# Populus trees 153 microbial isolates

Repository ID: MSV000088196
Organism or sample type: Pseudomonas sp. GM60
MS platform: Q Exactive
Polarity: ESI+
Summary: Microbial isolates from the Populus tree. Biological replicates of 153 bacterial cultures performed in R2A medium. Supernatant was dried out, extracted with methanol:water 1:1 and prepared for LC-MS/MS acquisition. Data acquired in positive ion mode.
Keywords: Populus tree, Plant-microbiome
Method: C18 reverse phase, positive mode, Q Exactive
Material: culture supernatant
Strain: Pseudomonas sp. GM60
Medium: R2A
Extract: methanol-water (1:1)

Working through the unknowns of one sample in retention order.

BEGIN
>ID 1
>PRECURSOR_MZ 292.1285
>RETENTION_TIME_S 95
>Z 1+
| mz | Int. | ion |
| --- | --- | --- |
| 115.0503 | 98 | C4H7N2O2+ |
| 130.0652 | 76 | C9H8N+ |
| 132.0809 | 116 | C9H10N+ |
| 146.0813 | 127 | C6H12NO3+ |
| 188.0707 | 999 | C11H10NO2+ |
| 205.0974 | 851 | C11H13N2O2+ (loss of C3H5NO2) |
| 245.0925 | 69 | C13H13N2O3+ (loss of CH5NO) |
| 246.1239 | 214 | C13H16N3O2+ (loss of CH2O2) |
| 249.0849 | 175 |  |
| 292.1288 | 198 | C14H18N3O4+ precursor |
END
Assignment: Tentatively NC(CO)C(=O)NC(Cc1c[nH]c2ccccc12)C(=O)O or a related isomer (C14H17N3O4, [M+H]+). Likely class: Carboxylic acids and derivatives.
Ranked candidates for C14H17N3O4 [M+H]+: NC(CO)C(=O)NC(Cc1c[nH]c2ccccc12)C(=O)O 0.70; none of these 0.30

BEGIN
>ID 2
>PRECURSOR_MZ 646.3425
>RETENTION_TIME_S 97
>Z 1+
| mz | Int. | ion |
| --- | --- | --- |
| 129.1024 | 320 |  |
| 199.1078 | 367 | C9H15N2O3+ |
| 256.1294 | 789 | C11H18N3O4+ |
| 325.1509 | 298 |  |
| 339.1668 | 307 | C15H23N4O5+ |
| 357.1765 | 289 |  |
| 375.1879 | 772 |  |
| 414.1987 | 343 |  |
| 432.2093 | 999 | C17H30N5O8+ |
| 646.3412 | 500 | C27H48N7O11+ precursor |
END
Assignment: C27H48N7O11+; most likely C27H47N7O11 as [M+H]+. No structure assigned.

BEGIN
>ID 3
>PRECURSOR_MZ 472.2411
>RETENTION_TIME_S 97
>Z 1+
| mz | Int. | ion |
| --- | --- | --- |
| 110.0714 | 160 | C5H8N3+ |
| 129.1023 | 999 |  |
| 183.1493 | 178 | C10H19N2O+ |
| 210.1601 | 215 | C11H20N3O+ |
| 297.1924 | 290 | C14H25N4O3+ |
| 325.1870 | 223 |  |
| 358.2090 | 286 | C15H28N5O5+ |
| 444.2455 | 186 | C19H34N5O7+ (loss of CO) |
| 454.2301 | 440 | C20H32N5O7+ (loss of H2O) |
| 472.2407 | 799 | C20H34N5O8+ precursor |
END
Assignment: Ion formula probably C20H34N5O8+. This scan alone may not settle the call.

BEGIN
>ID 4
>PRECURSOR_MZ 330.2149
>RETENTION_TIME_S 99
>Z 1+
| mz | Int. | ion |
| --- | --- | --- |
| 116.0707 | 390 | C5H10NO2+ |
| 117.0740 | 138 |  |
| 132.1020 | 77 | C6H14NO2+ |
| 182.0926 | 77 | C8H12N3O2+ |
| 185.1650 | 190 | C10H21N2O+ |
| 186.1684 | 240 |  |
| 199.1190 | 105 | C8H15N4O2+ |
| 214.1636 | 87 |  |
| 217.1298 | 999 | C8H17N4O3+ |
| 330.2141 | 712 | C14H28N5O4+ precursor |
END
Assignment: Ion formula probably C14H28N5O4+. This scan alone may not settle the call.

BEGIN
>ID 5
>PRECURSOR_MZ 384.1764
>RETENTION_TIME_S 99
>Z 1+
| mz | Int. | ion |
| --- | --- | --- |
| 110.0713 | 331 | C5H8N3+ |
| 129.1023 | 320 |  |
| 156.0770 | 730 | C6H10N3O2+ |
| 180.1020 | 315 | C10H14NO2+ |
| 225.1235 | 691 | C11H17N2O3+ |
| 243.1341 | 778 | C11H19N2O4+ |
| 270.1813 | 289 | C13H24N3O3+ |
| 276.1707 | 382 | C15H22N3O2+ |
| 322.1764 | 906 | C16H24N3O4+ (loss of CH2O3) |
| 340.1869 | 999 | C16H26N3O5+ (loss of CO2) |
END
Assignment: Ion formula probably C17H26N3O7+.

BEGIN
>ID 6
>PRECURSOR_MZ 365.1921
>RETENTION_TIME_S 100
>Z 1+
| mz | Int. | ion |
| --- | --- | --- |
| 103.0390 | 128 | C4H7O3+ |
| 129.1023 | 122 |  |
| 136.0758 | 93 | C8H10NO+ |
| 158.1177 | 84 | C8H16NO2+ |
| 172.0969 | 141 | C8H14NO3+ |
| 199.1443 | 75 | C10H19N2O2+ |
| 206.1024 | 400 | C8H16NO5+ |
| 245.1498 | 999 | C11H21N2O4+ |
| 246.1535 | 86 |  |
| 365.1922 | 85 | C15H29N2O8+ precursor |
END
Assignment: C15H29N2O8+; most likely C15H28N2O8 as [M+H]+. No structure assigned. Likely class: Carboxylic acids and derivatives.

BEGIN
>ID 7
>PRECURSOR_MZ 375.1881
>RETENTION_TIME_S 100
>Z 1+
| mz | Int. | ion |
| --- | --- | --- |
| 129.1023 | 210 |  |
| 130.0864 | 143 | C6H12NO2+ |
| 147.1129 | 247 | C6H15N2O2+ |
| 199.1806 | 290 | C11H23N2O+ |
| 225.1236 | 110 | C11H17N2O3+ |
| 245.0957 | 110 |  |
| 262.1036 | 222 | C9H16N3O6+ |
| 287.1716 | 283 | C12H23N4O4+ (loss of C3H4O3) |
| 313.1872 | 128 | C14H25N4O4+ (loss of CH2O3) |
| 375.1878 | 999 | C15H27N4O7+ precursor |
END
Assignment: C15H27N4O7+; most likely C15H26N4O7 as [M+H]+. No structure assigned.

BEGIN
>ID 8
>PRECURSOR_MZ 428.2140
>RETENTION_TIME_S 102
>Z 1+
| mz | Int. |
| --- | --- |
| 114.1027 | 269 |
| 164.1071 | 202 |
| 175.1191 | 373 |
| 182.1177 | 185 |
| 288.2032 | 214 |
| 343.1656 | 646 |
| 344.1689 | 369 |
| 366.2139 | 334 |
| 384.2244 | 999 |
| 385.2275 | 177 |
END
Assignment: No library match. Candidate ion formulas, none certain: C18H30N5O7+ (95% of fragment height). Precursor loses CO2 to 384.2244. Small ions: 164.1071 C10H14NO+, 114.1027 C5H12N3+.

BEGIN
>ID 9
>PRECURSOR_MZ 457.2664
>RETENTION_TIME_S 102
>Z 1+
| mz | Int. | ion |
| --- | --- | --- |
| 110.0714 | 208 | C5H8N3+ |
| 129.1023 | 290 |  |
| 156.0770 | 735 | C6H10N3O2+ |
| 185.1650 | 123 | C10H21N2O+ |
| 215.1393 | 230 | C10H19N2O3+ |
| 245.1134 | 734 | C10H17N2O5+ |
| 274.1876 | 255 |  |
| 311.1603 | 999 | C15H23N2O5+ |
| 373.1761 | 605 |  |
| 457.2657 | 220 | C21H37N4O7+ precursor |
END
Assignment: Ion formula probably C21H37N4O7+.

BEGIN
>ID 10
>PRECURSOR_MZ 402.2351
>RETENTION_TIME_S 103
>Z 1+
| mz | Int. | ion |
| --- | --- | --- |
| 129.1023 | 29 |  |
| 158.0925 | 49 | C6H12N3O2+ |
| 175.1190 | 250 | C6H15N4O2+ |
| 200.1281 | 38 |  |
| 228.1232 | 36 |  |
| 271.1402 | 22 |  |
| 271.1766 | 44 | C12H23N4O3+ |
| 288.2031 | 999 | C12H26N5O3+ |
| 289.2068 | 102 |  |
| 402.2349 | 381 | C17H32N5O6+ precursor |
END
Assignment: C17H32N5O6+; most likely C17H31N5O6 as [M+H]+. No structure assigned. This scan alone may not settle the call.

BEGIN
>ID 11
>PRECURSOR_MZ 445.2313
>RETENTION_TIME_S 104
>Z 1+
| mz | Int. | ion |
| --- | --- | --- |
| 129.1023 | 103 |  |
| 130.0863 | 36 |  |
| 147.1129 | 59 | C6H15N2O2+ |
| 173.1286 | 103 | C8H17N2O2+ |
| 245.1134 | 999 | C10H17N2O5+ |
| 246.1171 | 64 |  |
| 313.1759 | 50 | C15H25N2O5+ |
| 380.2182 | 58 |  |
| 381.2216 | 33 |  |
| 398.2285 | 34 |  |
END
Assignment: C19H33N4O8+; most likely C19H32N4O8 as [M+H]+. No structure assigned.

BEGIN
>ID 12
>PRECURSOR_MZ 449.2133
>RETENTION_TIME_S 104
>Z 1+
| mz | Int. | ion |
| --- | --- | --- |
| 112.0758 | 179 | C6H10NO+ |
| 129.1023 | 293 |  |
| 130.0864 | 151 | C6H12NO2+ |
| 147.1129 | 280 | C6H15N2O2+ |
| 189.0759 | 204 | C8H13O5+ |
| 249.1237 | 173 | C13H17N2O3+ |
| 258.1564 | 254 | C10H20N5O3+ |
| 388.1986 | 160 | C19H26N5O4+ (loss of CH3NO2) |
| 405.2250 | 649 | C19H29N6O4+ (loss of CO2) |
| 449.2149 | 999 | C20H29N6O6+ precursor |
END
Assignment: Ion formula probably C20H29N6O6+. This scan alone may not settle the call.

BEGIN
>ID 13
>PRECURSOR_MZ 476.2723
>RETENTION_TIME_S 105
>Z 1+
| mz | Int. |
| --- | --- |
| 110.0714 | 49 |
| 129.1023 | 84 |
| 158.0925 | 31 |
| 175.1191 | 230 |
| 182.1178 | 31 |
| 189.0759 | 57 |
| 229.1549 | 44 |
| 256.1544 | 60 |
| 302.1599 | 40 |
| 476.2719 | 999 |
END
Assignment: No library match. Candidate ion formulas, none certain: C20H38N5O8+ (100% of fragment height). Small ions: 158.0925 C6H12N3O2+, 110.0714 C5H8N3+. Possible markers: 110.0714 (histidine immonium).

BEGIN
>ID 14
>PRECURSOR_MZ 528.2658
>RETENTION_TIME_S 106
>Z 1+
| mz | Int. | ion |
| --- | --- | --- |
| 110.0714 | 307 | C5H8N3+ |
| 129.1023 | 327 |  |
| 156.0770 | 999 | C6H10N3O2+ |
| 229.1549 | 493 | C11H21N2O3+ |
| 265.1548 | 521 | C14H21N2O3+ |
| 275.1505 | 326 | C14H19N4O2+ |
| 293.1610 | 333 | C14H21N4O3+ |
| 366.2141 | 453 | C17H28N5O4+ |
| 377.1822 | 301 |  |
| 415.1938 | 481 | C18H29N3O8+• |
END
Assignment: C23H38N5O9+; most likely C23H37N5O9 as [M+H]+. No structure assigned. This scan alone may not settle the call.

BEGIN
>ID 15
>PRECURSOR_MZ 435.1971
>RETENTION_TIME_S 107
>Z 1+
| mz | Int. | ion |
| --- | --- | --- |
| 129.1022 | 300 |  |
| 130.0500 | 135 | C5H8NO3+ |
| 147.0766 | 142 | C5H11N2O3+ |
| 148.0605 | 145 | C5H10NO4+ |
| 168.1020 | 367 | C9H14NO2+ |
| 189.0758 | 999 | C8H13O5+ |
| 225.1235 | 463 | C11H17N2O3+ |
| 242.1389 | 723 | C12H20NO4+ |
| 288.1443 | 206 | C13H22NO6+ |
| 321.0897 | 134 |  |
END
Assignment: C18H31N2O10+; most likely C18H30N2O10 as [M+H]+. No structure assigned.

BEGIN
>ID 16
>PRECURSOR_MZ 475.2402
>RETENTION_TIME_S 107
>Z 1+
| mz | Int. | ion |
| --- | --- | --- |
| 201.1234 | 525 | C9H17N2O3+ |
| 215.1029 | 441 | C9H15N2O4+ |
| 217.0821 | 246 | C8H13N2O5+ |
| 229.1185 | 268 | C10H17N2O4+ |
| 243.1342 | 240 | C11H19N2O4+ |
| 245.0770 | 999 | C9H13N2O6+ |
| 247.1290 | 692 | C10H19N2O5+ |
| 316.1505 | 431 | C13H22N3O6+ |
| 344.1456 | 394 | C14H22N3O7+ |
| 376.1718 | 310 | C15H26N3O8+ (loss of C5H9NO) |
END
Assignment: C20H35N4O9+; most likely C20H34N4O9 as [M+H]+. No structure assigned. This scan alone may not settle the call.

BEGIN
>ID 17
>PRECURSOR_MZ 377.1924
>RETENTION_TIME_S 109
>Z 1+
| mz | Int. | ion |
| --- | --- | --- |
| 112.0757 | 500 | C6H10NO+ |
| 211.1442 | 47 | C11H19N2O2+ |
| 215.1392 | 380 | C10H19N2O3+ |
| 232.1182 | 44 | C10H18NO5+ |
| 257.1497 | 999 | C12H21N2O4+ |
| 258.1534 | 87 |  |
| 279.1341 | 75 | C14H19N2O4+ (loss of C2H10O4) |
| 341.1710 | 728 | C16H25N2O6+ (loss of 2 H2O) |
| 342.1743 | 91 |  |
| 377.1923 | 43 | C16H29N2O8+ precursor |
END
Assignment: C16H29N2O8+; most likely C16H28N2O8 as [M+H]+. No structure assigned.

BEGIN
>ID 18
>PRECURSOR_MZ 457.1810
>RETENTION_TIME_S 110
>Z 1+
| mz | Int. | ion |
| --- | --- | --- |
| 120.0809 | 391 |  |
| 129.1023 | 275 |  |
| 162.0915 | 999 | C10H12NO+ |
| 229.1549 | 413 | C11H21N2O3+ |
| 245.1134 | 210 | C10H17N2O5+ |
| 295.1291 | 292 | C14H19N2O5+ |
| 311.1603 | 315 | C15H23N2O5+ |
| 337.1397 | 613 | C16H21N2O6+ |
| 373.1395 | 250 | C19H21N2O6+ (loss of CH8O4) |
| 373.1760 | 320 |  |
END
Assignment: Ion formula probably C20H29N2O10+.

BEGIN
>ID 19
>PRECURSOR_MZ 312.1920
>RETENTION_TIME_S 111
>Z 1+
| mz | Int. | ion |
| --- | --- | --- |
| 110.0714 | 27 |  |
| 116.0707 | 230 | C5H10NO2+ |
| 129.1023 | 28 |  |
| 169.1337 | 999 | C9H17N2O+ |
| 170.1370 | 51 |  |
| 197.1285 | 531 | C10H17N2O2+ |
| 198.1321 | 39 |  |
| 210.0763 | 22 |  |
| 215.1392 | 30 |  |
| 312.1919 | 30 | C15H26N3O4+ precursor |
END
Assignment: Tentatively Pro-Val-Pro, CC(C)C(NC(=O)C1CCCN1)C(=O)N1CCCC1C(=O)O or a related isomer (C15H25N3O4, [M+H]+). Likely class: Carboxylic acids and derivatives.
Ranked candidates for C15H25N3O4 [M+H]+: Pro-Val-Pro, CC(C)C(NC(=O)C1CCCN1)C(=O)N1CCCC1C(=O)O 0.30; Val-pro-pro, CC(C)C(N)C(=O)N1CCCC1C(=O)N1CCCC1C(=O)O 0.11; none of these 0.59

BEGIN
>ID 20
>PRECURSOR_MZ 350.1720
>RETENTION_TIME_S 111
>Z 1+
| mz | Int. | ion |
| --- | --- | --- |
| 110.0714 | 139 | C5H8N3+ |
| 116.0707 | 162 | C5H10NO2+ |
| 120.0809 | 394 |  |
| 129.1023 | 330 |  |
| 157.0973 | 724 | C7H13N2O2+ |
| 166.0865 | 350 | C9H12NO2+ |
| 185.0922 | 999 | C8H13N2O3+ |
| 253.1185 | 633 | C12H17N2O4+ (loss of C5H7NO) |
| 288.1446 | 268 |  |
| 350.1734 | 338 | C17H24N3O5+ precursor |
END
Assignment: Tentatively Pro-Ser-Phe, O=C(O)C(Cc1ccccc1)NC(=O)C(CO)NC(=O)C1CCCN1 or a related isomer (C17H23N3O5, [M+H]+). Likely class: Polypeptides.
Ranked candidates for C17H23N3O5 [M+H]+: Pro-Ser-Phe, O=C(O)C(Cc1ccccc1)NC(=O)C(CO)NC(=O)C1CCCN1 0.35; none of these 0.65

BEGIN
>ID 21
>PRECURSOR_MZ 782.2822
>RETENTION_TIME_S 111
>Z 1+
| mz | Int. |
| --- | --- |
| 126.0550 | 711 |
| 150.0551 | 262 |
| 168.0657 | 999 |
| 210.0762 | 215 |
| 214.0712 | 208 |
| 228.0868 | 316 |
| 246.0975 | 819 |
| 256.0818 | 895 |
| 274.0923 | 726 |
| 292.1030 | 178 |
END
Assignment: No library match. No formula scored well. Small ions: 168.0657 C8H10NO3+, 126.0550 C6H8NO2+.

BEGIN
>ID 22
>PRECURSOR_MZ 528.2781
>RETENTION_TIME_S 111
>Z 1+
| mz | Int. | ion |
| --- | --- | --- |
| 110.0713 | 61 | C5H8N3+ |
| 129.1022 | 77 |  |
| 156.0769 | 131 | C6H10N3O2+ |
| 229.1549 | 51 | C11H21N2O3+ |
| 241.0822 | 45 | C10H13N2O5+ |
| 271.1766 | 65 | C12H23N4O3+ |
| 380.1566 | 50 | C16H22N5O6+ |
| 415.1939 | 487 | C16H27N6O7+ |
| 416.1967 | 59 |  |
| 528.2777 | 999 | C22H38N7O8+ precursor |
END
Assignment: Ion formula probably C22H38N7O8+. This scan alone may not settle the call.

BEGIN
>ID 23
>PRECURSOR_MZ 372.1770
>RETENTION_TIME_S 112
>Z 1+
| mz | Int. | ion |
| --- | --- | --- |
| 102.0551 | 286 | C4H8NO2+ |
| 116.0707 | 56 | C5H10NO2+ |
| 129.0659 | 49 | C5H9N2O2+ |
| 129.1023 | 154 |  |
| 130.0500 | 341 | C5H8NO3+ |
| 141.0658 | 50 | C6H9N2O2+ |
| 148.0605 | 999 | C5H10NO4+ |
| 197.1285 | 715 | C10H17N2O2+ |
| 225.1236 | 116 | C11H17N2O3+ |
| 256.0820 | 53 | C11H14NO6+ |
END
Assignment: C16H26N3O7+; most likely C16H25N3O7 as [M+H]+. No structure assigned. Likely class: Polypeptides.
Ranked candidates for C16H25N3O7 [M+H]+: CC(C)CC(NC(=O)C1CCC(=O)N1)C(=O)NC(CCC(=O)O)C(=O)O (in silico) 0.11; CCC(C)C(NC(=O)C1CCC(=O)N1)C(=O)NC(CCC(=O)O)C(=O)O (in silico) 0.03; none of these 0.86

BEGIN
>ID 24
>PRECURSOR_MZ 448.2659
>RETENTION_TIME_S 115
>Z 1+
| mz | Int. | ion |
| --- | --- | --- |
| 129.1023 | 225 |  |
| 130.0863 | 215 | C6H12NO2+ |
| 147.1128 | 532 | C6H15N2O2+ |
| 182.1176 | 90 | C10H16NO2+ |
| 189.0758 | 397 | C8H13O5+ |
| 256.1545 | 366 | C13H22NO4+ |
| 274.1652 | 98 | C13H24NO5+ |
| 356.2183 | 115 | C17H30N3O5+ (loss of C3H8O3) |
| 430.2551 | 127 | C20H36N3O7+ (loss of H2O) |
| 448.2656 | 999 | C20H38N3O8+ precursor |
END
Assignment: Ion formula probably C20H38N3O8+.

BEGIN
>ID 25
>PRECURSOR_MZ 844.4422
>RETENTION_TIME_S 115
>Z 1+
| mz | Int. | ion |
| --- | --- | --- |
| 227.1030 | 270 | C10H15N2O4+ |
| 310.1400 | 121 | C14H20N3O5+ |
| 328.1506 | 237 | C14H22N3O6+ |
| 376.2195 | 289 |  |
| 438.1986 | 129 |  |
| 456.2092 | 193 |  |
| 584.3041 | 174 |  |
| 602.3149 | 999 |  |
| 603.3176 | 165 |  |
| 844.4420 | 734 | C36H62N9O14+ precursor |
END
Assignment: Ion formula probably C36H62N9O14+.

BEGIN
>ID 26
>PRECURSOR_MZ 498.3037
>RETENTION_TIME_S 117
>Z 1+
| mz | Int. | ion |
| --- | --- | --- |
| 110.0713 | 42 | C5H8N3+ |
| 129.1022 | 81 |  |
| 136.0757 | 56 | C8H10NO+ |
| 158.0925 | 53 | C6H12N3O2+ |
| 175.1191 | 240 | C6H15N4O2+ |
| 189.0760 | 49 | C8H13O5+ |
| 257.1609 | 109 | C11H21N4O3+ |
| 260.0920 | 36 | C14H14NO4+ |
| 306.1333 | 36 | C16H20NO5+ |
| 498.3039 | 999 | C22H40N7O6+ precursor |
END
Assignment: Ion formula probably C22H40N7O6+. Another ion of the same compound would help confirm this.

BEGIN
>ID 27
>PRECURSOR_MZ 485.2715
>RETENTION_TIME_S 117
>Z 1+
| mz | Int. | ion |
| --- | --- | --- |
| 116.0706 | 77 | C5H10NO2+ |
| 129.1022 | 120 |  |
| 175.1191 | 246 | C6H15N4O2+ |
| 197.1285 | 100 | C10H17N2O2+ |
| 212.0920 | 59 | C10H14NO4+ |
| 243.1341 | 57 | C11H19N2O4+ |
| 311.1602 | 130 | C15H23N2O5+ |
| 371.2405 | 999 | C16H31N6O4+ |
| 372.2438 | 121 |  |
| 485.2721 | 532 | C21H37N6O7+ precursor |
END
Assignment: Ion formula probably C21H37N6O7+.

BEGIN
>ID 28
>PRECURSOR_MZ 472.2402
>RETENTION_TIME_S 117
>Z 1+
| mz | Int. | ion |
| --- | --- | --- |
| 129.1023 | 191 |  |
| 175.1191 | 247 | C6H15N4O2+ |
| 181.0972 | 174 | C9H13N2O2+ |
| 229.1549 | 231 | C11H21N2O3+ |
| 280.1656 | 98 | C14H22N3O3+ |
| 288.2034 | 346 | C12H26N5O3+ |
| 298.1763 | 118 | C14H24N3O4+ |
| 341.1824 | 139 | C15H25N4O5+ |
| 358.2089 | 331 | C15H28N5O5+ |
| 472.2407 | 999 | C20H34N5O8+ precursor |
END
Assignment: Ion formula probably C20H34N5O8+. This scan alone may not settle the call.

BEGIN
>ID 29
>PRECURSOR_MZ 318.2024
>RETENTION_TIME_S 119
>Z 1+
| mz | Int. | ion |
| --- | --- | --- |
| 114.0914 | 33 |  |
| 118.0863 | 47 | C5H12NO2+ |
| 132.1020 | 42 | C6H14NO2+ |
| 159.1130 | 999 | C7H15N2O2+ |
| 160.1161 | 49 |  |
| 173.1286 | 449 | C8H17N2O2+ |
| 174.1320 | 29 |  |
| 187.1078 | 219 | C8H15N2O3+ |
| 201.1234 | 86 | C9H17N2O3+ |
| 202.0710 | 37 |  |
END
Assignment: C14H28N3O5+; most likely C14H27N3O5 as [M+H]+. No structure assigned. Likely class: Carboxylic acids and derivatives.
Ranked candidates for C14H27N3O5 [M+H]+: Ser-Val-Leu, CC(C)CC(NC(=O)C(NC(=O)C(N)CO)C(C)C)C(=O)O 0.25; Ser-Val-Ile, CCC(C)C(NC(=O)C(NC(=O)C(N)CO)C(C)C)C(=O)O 0.12; none of these 0.63

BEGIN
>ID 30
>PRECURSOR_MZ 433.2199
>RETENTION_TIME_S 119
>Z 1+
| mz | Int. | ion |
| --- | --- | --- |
| 120.0809 | 53 |  |
| 129.1023 | 66 |  |
| 166.0864 | 68 | C9H12NO2+ |
| 209.0922 | 57 | C10H13N2O3+ |
| 240.1457 | 38 | C10H18N5O2+ |
| 251.1140 | 69 | C11H15N4O3+ |
| 268.1406 | 134 | C11H18N5O3+ |
| 286.1512 | 689 | C11H20N5O4+ |
| 287.1548 | 46 |  |
| 433.2198 | 999 | C20H29N6O5+ precursor |
END
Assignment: C20H29N6O5+; most likely C20H28N6O5 as [M+H]+. No structure assigned. Likely class: Polypeptides.

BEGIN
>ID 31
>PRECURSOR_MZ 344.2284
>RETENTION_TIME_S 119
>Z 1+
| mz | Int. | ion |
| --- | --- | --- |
| 116.0707 | 46 |  |
| 129.1023 | 61 |  |
| 133.0860 | 999 | C6H13O3+ from *CCOCCOCCO |
| 134.0893 | 41 |  |
| 136.0758 | 47 |  |
| 177.1123 | 241 | C8H17O4+ from *CCOCCOCCOCCO |
| 199.1078 | 52 |  |
| 239.1491 | 49 | C10H23O6+ from *OCCOCCOCCOCCOCCO |
| 283.1755 | 48 | C12H27O7+ from *OCCOCCOCCOCCOCCOCCO |
| 327.2016 | 340 | C14H31O8+ (loss of NH3) |
END
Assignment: Likely heptaethylene glycol, OCCOCCOCCOCCOCCOCCOCCO (C14H30O8, [M+NH4]+). Likely class: Organooxygen compounds.
Ranked candidates for C14H30O8 [M+NH4]+: heptaethylene glycol, OCCOCCOCCOCCOCCOCCOCCO 0.79; none of these 0.21

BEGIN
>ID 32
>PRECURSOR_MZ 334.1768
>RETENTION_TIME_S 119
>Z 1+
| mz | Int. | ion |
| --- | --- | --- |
| 120.0809 | 263 |  |
| 141.1023 | 80 | C7H13N2O+ |
| 186.1126 | 92 | C9H16NO3+ |
| 200.1282 | 149 | C10H18NO3+ |
| 217.1338 | 999 | C13H17N2O+ |
| 218.1373 | 90 |  |
| 237.1236 | 354 | C12H17N2O3+ (loss of C5H7NO) |
| 245.1287 | 296 | C14H17N2O2+ (loss of C3H7NO2) |
| 263.1393 | 135 | C14H19N2O3+ (loss of C3H5NO) |
| 334.1761 | 96 | C17H24N3O4+ precursor |
END
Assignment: Tentatively Pro-Phe-Ala, CC(NC(=O)C(Cc1ccccc1)NC(=O)C1CCCN1)C(=O)O or a related isomer (C17H23N3O4, [M+H]+). Likely class: Polypeptides.
Ranked candidates for C17H23N3O4 [M+H]+: Pro-Phe-Ala, CC(NC(=O)C(Cc1ccccc1)NC(=O)C1CCCN1)C(=O)O 0.37; none of these 0.63

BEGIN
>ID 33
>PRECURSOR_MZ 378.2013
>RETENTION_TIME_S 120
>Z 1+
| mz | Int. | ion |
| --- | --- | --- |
| 114.0915 | 839 | C6H12NO+ |
| 136.0758 | 184 | C8H10NO+ |
| 213.1599 | 141 | C11H21N2O2+ |
| 215.1393 | 921 | C10H19N2O3+ |
| 217.1549 | 260 | C10H21N2O3+ |
| 233.1288 | 252 | C13H17N2O2+ |
| 259.1655 | 999 | C12H23N2O4+ |
| 279.1343 | 197 | C14H19N2O4+ (loss of C5H9NO) |
| 295.1656 | 248 | C15H23N2O4+ (loss of C4H5NO) |
| 297.0535 | 128 |  |
END
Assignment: Tentatively Tyr-Pro-Val, CC(C)C(NC(=O)C1CCCN1C(=O)C(N)Cc1ccc(O)cc1)C(=O)O or a related isomer (C19H27N3O5, [M+H]+).

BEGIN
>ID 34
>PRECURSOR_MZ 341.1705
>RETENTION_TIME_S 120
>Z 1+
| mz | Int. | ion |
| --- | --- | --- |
| 110.0714 | 27 |  |
| 129.1023 | 48 |  |
| 154.0738 | 112 | C7H10N2O2+• |
| 165.0000 | 56 |  |
| 210.1365 | 83 | C11H18N2O2+• |
| 225.1235 | 30 | C11H17N2O3+ |
| 226.0951 | 33 | C10H14N2O4+• |
| 243.1340 | 29 | C11H19N2O4+ (loss of C5H6O2) |
| 295.1657 | 34 | C15H23N2O4+ (loss of CH2O2) |
| 341.1710 | 999 | C16H25N2O6+ precursor |
END
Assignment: C16H25N2O6+; most likely C16H24N2O6 as [M+H]+. No structure assigned.
